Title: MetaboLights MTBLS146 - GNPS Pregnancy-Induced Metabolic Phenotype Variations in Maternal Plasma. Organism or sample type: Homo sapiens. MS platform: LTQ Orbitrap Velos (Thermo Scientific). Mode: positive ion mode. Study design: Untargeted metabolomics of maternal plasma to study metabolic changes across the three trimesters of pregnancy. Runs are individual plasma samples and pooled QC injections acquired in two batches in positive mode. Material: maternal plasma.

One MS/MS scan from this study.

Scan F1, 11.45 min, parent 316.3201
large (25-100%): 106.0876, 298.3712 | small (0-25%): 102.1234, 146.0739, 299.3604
Tentative composition C19H42NO2+. This scan alone may not settle the call. Much of the strong signal is not assigned to this ion.
